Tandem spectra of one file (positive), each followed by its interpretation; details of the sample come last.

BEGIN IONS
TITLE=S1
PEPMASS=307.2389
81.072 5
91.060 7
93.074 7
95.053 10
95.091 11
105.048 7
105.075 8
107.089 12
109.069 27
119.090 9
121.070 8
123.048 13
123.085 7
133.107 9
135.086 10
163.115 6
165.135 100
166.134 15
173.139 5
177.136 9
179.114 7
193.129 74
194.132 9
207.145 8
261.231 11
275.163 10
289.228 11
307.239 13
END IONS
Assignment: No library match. No confident formula. Precursor loses H2O to 289.228, CH2O2 to 261.231. Eluted at 383 s.

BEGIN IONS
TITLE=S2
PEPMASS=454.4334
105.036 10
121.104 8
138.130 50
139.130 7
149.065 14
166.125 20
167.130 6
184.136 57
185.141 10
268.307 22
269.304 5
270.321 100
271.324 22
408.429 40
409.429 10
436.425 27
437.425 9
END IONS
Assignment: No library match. No confident formula. Precursor loses H2O to 436.425, CH2O2 to 408.429. Eluted at 554 s.

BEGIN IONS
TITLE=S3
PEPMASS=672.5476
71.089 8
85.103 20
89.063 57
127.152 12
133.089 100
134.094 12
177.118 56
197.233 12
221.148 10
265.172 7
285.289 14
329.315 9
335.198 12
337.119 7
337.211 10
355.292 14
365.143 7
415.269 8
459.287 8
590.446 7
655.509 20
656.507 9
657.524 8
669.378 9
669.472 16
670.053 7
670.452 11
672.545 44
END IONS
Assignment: Best ion formula, uncertain: C38H74NO8+. The call may need more than this one scan. Eluted at 470 s.

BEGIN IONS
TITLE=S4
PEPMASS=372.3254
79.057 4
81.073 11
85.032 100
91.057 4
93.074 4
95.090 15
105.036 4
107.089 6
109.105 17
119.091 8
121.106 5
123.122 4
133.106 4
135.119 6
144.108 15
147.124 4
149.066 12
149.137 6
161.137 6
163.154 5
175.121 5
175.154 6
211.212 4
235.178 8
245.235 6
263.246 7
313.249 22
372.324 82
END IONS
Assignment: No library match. No confident formula. Precursor loses C3H9N to 313.249. Fragments with one fitting formula: 163.154 C6H19N4O+. Eluted at 385 s.

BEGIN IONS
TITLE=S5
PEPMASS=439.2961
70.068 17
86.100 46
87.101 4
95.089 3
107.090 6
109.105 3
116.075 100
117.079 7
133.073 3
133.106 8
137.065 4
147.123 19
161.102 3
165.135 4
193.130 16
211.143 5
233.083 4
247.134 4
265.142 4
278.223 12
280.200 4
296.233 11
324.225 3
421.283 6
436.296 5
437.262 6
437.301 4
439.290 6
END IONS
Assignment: Best ion formula, uncertain: C22H39N4O5+. The call may need more than this one scan. Some main peaks are unassigned, so the spectrum may be mixed. Eluted at 343 s.

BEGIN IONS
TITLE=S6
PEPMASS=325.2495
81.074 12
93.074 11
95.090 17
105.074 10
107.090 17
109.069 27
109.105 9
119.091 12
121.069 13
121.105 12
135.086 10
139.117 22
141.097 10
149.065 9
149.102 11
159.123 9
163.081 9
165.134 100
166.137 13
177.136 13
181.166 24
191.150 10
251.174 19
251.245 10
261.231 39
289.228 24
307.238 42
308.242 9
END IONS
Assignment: Best ion formula, uncertain: C18H33N2O3+. Another ion of the same compound would help confirm this. Some main peaks are unassigned, so the spectrum may be mixed. Eluted at 382 s.

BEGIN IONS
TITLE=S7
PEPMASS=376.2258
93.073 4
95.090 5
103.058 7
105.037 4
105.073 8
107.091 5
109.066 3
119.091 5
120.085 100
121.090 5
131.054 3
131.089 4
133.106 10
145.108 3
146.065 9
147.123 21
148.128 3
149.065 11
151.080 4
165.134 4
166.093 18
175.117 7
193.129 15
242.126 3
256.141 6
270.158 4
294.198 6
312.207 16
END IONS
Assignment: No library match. Ranked ion formulas (unconfirmed): C17H34N3O4S+ (73% of fragment height). Precursor loses CH2O2 + H2O to 312.207. Eluted at 347 s.

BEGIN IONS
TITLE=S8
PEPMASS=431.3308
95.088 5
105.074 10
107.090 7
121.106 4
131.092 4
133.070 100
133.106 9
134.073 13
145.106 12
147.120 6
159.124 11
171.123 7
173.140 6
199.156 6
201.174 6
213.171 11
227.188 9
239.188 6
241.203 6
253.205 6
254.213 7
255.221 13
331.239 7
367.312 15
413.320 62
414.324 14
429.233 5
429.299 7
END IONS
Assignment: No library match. Ranked ion formulas (unconfirmed): C23H47N2O3S+ (84% of fragment height). Precursor loses H2O to 413.320, CH2O2 + H2O to 367.312. Eluted at 331 s.

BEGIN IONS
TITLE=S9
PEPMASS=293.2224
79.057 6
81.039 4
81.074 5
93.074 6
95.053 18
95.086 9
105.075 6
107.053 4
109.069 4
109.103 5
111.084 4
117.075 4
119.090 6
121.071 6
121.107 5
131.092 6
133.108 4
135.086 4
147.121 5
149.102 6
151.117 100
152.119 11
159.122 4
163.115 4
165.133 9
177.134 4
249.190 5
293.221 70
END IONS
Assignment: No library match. No confident formula. Fragments with one fitting formula: 109.103 C8H13+, 95.086 C7H11+. Eluted at 376 s.

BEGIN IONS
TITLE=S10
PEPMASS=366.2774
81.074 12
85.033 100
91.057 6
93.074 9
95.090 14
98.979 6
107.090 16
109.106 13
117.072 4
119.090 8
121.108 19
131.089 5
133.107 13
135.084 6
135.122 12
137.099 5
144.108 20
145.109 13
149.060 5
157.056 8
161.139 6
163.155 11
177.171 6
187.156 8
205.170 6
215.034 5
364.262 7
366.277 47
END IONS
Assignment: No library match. No confident formula. Fragments with one fitting formula: 163.155 C6H19N4O+, 161.139 C6H17N4O+. Eluted at 320 s.

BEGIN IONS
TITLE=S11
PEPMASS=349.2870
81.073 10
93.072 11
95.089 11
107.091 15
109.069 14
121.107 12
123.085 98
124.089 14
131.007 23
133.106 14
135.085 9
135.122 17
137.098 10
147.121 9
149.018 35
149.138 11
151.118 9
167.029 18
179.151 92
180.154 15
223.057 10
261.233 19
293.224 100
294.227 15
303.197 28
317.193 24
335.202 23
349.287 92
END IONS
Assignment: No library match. No confident formula. Precursor loses C4H8 to 293.224. Fragments with one fitting formula: 93.072 C7H9+. Eluted at 436 s.

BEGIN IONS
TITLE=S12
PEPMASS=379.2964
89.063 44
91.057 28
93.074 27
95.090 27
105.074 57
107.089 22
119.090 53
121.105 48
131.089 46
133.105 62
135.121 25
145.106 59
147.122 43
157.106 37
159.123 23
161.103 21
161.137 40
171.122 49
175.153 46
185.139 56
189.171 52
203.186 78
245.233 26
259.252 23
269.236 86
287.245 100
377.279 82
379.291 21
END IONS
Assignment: A weak lead: FA 20:4 amide of glycine, C22H35NO3, [M+NH4]+. Some main peaks are unassigned, so the spectrum may be mixed. Eluted at 458 s.

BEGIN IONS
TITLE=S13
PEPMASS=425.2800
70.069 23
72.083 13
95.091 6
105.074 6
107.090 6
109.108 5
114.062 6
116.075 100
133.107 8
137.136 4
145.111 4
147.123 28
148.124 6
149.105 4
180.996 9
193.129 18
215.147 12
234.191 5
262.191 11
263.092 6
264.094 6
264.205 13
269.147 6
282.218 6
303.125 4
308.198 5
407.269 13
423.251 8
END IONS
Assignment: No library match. No confident formula. Precursor loses H2O to 407.269. Fragments with one fitting formula: 147.123 C5H15N4O+. Eluted at 325 s.

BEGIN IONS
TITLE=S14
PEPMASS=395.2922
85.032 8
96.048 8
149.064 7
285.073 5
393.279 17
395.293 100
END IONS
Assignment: Best ion formula, uncertain: C22H39N2O4+. Another ion of the same compound would help confirm this. Eluted at 385 s.

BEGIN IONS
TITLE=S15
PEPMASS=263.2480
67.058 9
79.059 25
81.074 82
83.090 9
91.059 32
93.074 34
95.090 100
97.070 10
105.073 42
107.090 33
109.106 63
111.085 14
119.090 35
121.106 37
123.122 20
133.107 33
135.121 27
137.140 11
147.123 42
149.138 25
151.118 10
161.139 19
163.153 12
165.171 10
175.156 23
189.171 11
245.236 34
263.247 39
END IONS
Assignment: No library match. No confident formula. Precursor loses H2O to 245.236. Eluted at 407 s.

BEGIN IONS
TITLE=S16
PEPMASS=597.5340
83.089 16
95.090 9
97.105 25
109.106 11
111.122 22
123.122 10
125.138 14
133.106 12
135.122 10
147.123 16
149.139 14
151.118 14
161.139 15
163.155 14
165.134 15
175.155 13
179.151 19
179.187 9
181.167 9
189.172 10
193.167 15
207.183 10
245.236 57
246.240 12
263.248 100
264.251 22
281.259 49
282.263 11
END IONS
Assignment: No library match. No confident formula. Fragments with one fitting formula: 163.155 C6H19N4O+, 149.139 C5H17N4O+. Eluted at 408 s.

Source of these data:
Species: Homo sapiens
Mass spectrometer: maXis
Preparation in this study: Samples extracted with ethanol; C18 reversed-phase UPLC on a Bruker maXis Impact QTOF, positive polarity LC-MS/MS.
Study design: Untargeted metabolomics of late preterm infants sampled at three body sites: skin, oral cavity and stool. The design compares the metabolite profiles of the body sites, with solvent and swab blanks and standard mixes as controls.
Method: C18 RP-UPLC maXis Impact positive mode
Material: feces
Clinical group: healthy late preterm infant
MassIVE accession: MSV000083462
